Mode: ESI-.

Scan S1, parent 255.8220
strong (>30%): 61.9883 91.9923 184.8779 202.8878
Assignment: Likely inorganic or metal-containing ion. A better scan would help confirm this. Retention 1292 s. Energy setting: 53.

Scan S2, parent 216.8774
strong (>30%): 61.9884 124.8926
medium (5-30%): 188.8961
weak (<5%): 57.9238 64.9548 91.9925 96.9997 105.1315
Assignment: Likely inorganic or metal-containing ion. Retention 1295 s. Energy setting: 53.

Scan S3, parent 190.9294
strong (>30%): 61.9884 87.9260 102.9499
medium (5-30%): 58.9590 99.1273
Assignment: Likely inorganic or metal-containing ion. Retention 1295 s. Energy setting: 53.

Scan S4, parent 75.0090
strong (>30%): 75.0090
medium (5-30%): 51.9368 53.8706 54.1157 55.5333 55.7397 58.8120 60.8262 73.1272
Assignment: Composition C2H3O3-; not identified further. A better scan would help confirm this. Retention 1295 s. Energy setting: 53.

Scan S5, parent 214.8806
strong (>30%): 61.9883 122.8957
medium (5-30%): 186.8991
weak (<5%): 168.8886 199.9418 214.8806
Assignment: Likely inorganic or metal-containing ion. Retention 1298 s. Energy setting: 53.

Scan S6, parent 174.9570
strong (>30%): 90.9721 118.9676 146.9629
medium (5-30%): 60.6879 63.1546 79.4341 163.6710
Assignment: Probably not a sample metabolite as such: calcium adduct ion, CaC3H3O6-. Retention 1298 s. Energy setting: 53.

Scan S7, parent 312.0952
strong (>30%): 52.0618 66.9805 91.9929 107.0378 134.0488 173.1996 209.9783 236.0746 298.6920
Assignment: Tentatively Adenosine, Nc1ncnc2c1ncn2C1OC(CO)C(O)C1O or a related isomer (C10H13N5O4, [M+HCOO]-). Retention 1298 s. Energy setting: 53.

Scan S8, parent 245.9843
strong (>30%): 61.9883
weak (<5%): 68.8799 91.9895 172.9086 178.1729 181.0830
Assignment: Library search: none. Tentative formulas, best first: C4H9NO7PS- 0.62. Retention 1301 s. Energy setting: 53.

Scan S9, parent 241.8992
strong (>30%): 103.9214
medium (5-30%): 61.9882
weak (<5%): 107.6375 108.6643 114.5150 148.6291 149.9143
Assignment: Likely inorganic or metal-containing ion. Retention 1302 s. Energy setting: 53.

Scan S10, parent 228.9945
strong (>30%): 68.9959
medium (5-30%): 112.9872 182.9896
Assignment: Ion formula probably C4H3F6O4-. Retention 1304 s. Energy setting: 53.
Peaks: 68.9959: CF3-; 182.9896: C3HF6O2- (loss of CH2O2)

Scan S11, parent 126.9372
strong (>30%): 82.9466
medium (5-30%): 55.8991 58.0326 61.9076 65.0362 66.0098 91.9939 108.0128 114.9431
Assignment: Likely inorganic or metal-containing ion. A better scan would help confirm this. Retention 1311 s. Energy setting: 53.

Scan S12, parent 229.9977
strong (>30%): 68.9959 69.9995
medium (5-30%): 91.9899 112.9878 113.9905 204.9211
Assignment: Ion formula probably C4H3F6O4-. The selected precursor is its M+1 isotope peak. Retention 1314 s. Energy setting: 53.

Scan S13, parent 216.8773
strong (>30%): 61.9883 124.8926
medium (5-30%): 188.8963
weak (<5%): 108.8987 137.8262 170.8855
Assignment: Likely inorganic or metal-containing ion. Retention 1320 s. Energy setting: 53.

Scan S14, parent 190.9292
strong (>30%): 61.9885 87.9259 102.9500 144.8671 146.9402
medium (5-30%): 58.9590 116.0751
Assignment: Likely inorganic or metal-containing ion. Retention 1321 s. Energy setting: 53.

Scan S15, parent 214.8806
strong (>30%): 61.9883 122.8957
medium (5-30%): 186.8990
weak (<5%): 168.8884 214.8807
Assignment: Likely inorganic or metal-containing ion. Retention 1324 s. Energy setting: 53.

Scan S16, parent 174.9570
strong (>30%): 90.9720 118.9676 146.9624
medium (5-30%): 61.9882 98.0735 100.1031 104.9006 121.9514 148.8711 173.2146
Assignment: Likely inorganic or metal-containing ion. A better scan would help confirm this. Retention 1324 s. Energy setting: 53.

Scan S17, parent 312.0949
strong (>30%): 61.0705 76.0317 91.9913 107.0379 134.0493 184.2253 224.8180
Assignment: Tentatively Adenosine, Nc1ncnc2c1ncn2C1OC(CO)C(O)C1O or a related isomer (C10H13N5O4, [M+HCOO]-). Likely class: Purine nucleosides. A better scan would help confirm this. Retention 1324 s. Energy setting: 53.
Ranked candidates for C10H13N5O4 [M+HCOO]-: Adenosine, Nc1ncnc2c1ncn2C1OC(CO)C(O)C1O (0.42); 4-(6-aminopurin-9-yl)-2-(hydroxymethyl)oxolane-3,4-diol, Nc1ncnc2c1ncn2C1(O)COC(CO)C1O (0.04); 2-(6-aminopurin-7-yl)-5-(hydroxymethyl)oxolane-3,4-diol, Nc1ncnc2ncn(C3OC(CO)C(O)C3O)c12 (0.04); 2-(hydroxymethyl)-5-(2-imino-1H-purin-9-yl)oxolane-3,4-diol, N=c1nc2c(c[nH]1)ncn2C1OC(CO)C(O)C1O (0.03); 2-(6-aminopurin-9-yl)oxane-3,4,5-triol, Nc1ncnc2c1ncn2C1OCC(O)C(O)C1O (0.03); other (0.44)
Peaks: 76.0317: C6H4-•; 107.0379: C6H5NO-•; 134.0493: C7H6N2O-•

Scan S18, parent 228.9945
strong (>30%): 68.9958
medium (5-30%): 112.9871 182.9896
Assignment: Ion formula probably C4H3F6O4-. Retention 1327 s. Energy setting: 53.
Peaks: 68.9958: CF3-; 182.9896: C3HF6O2- (loss of CH2O2)

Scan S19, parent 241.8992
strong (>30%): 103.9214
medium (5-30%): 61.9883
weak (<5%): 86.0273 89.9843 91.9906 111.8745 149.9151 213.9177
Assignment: Likely inorganic or metal-containing ion. Retention 1327 s. Energy setting: 53.

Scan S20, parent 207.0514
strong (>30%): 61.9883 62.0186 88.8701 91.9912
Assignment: Ion formula probably C7H11O7-. A better scan would help confirm this. Much of the strong signal is not assigned to this ion. Retention 1331 s. Energy setting: 53.

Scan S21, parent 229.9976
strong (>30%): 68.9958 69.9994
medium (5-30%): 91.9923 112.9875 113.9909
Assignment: Ion formula probably C4H3F6O4-. The selected precursor is its M+1 isotope peak. Retention 1340 s. Energy setting: 53.

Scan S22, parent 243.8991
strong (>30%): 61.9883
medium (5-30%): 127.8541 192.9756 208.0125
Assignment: Likely inorganic or metal-containing ion. A better scan would help confirm this. Retention 1340 s. Energy setting: 53.

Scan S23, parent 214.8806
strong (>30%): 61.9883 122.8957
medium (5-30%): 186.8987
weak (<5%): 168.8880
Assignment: Likely inorganic or metal-containing ion. Retention 1346 s. Energy setting: 53.

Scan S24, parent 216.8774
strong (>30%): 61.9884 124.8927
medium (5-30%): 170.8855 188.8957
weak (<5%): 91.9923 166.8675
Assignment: Likely inorganic or metal-containing ion. Retention 1346 s. Energy setting: 53.

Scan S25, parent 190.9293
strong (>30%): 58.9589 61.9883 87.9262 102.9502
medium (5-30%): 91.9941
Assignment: Likely inorganic or metal-containing ion. Retention 1347 s. Energy setting: 53.

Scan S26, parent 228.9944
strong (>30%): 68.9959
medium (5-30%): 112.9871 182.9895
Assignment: Ion formula probably C4H3F6O4-. Retention 1349 s. Energy setting: 53.
Peaks: 68.9959: CF3-; 182.9895: C3HF6O2- (loss of CH2O2)

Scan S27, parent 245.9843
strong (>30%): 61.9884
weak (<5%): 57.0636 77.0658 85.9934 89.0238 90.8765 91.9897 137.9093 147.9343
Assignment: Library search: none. Tentative formulas, best first: C4H9NO7PS- 0.16. Retention 1349 s. Energy setting: 53.

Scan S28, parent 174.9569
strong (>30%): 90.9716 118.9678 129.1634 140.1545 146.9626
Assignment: Likely inorganic or metal-containing ion. A better scan would help confirm this. Retention 1350 s. Energy setting: 53.

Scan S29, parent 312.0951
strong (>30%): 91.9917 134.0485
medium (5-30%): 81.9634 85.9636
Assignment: Tentatively Adenosine, Nc1ncnc2c1ncn2C1OC(CO)C(O)C1O or a related isomer (C10H13N5O4, [M+HCOO]-). Retention 1350 s. Energy setting: 53.

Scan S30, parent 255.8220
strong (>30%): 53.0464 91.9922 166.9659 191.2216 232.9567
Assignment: Likely inorganic or metal-containing ion. A better scan would help confirm this. Retention 1350 s. Energy setting: 53.

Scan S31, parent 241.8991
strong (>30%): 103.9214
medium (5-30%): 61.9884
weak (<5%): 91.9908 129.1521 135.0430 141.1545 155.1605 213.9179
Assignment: Likely inorganic or metal-containing ion. Retention 1353 s. Energy setting: 53.

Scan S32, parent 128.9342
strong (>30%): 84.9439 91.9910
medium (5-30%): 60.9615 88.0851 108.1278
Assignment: Likely inorganic or metal-containing ion. A better scan would help confirm this. The spectrum may be mixed. Retention 1362 s. Energy setting: 53.

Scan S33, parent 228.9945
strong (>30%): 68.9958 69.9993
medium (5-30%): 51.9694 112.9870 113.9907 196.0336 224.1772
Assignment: Ion formula probably C4H3F6O4-. A better scan would help confirm this. Retention 1366 s. Energy setting: 53.

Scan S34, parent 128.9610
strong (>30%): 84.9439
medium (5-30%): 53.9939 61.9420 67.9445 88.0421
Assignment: Likely inorganic or metal-containing ion. The spectrum may be mixed. Retention 1366 s. Energy setting: 53.

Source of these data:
Mass spectrometer: Thermo Q Exactive Orbitrap
Study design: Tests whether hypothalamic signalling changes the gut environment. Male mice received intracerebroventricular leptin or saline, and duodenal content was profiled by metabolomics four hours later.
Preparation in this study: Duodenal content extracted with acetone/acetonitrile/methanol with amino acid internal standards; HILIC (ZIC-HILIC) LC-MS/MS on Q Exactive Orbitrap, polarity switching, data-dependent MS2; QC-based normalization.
Run type: pooled QC
Run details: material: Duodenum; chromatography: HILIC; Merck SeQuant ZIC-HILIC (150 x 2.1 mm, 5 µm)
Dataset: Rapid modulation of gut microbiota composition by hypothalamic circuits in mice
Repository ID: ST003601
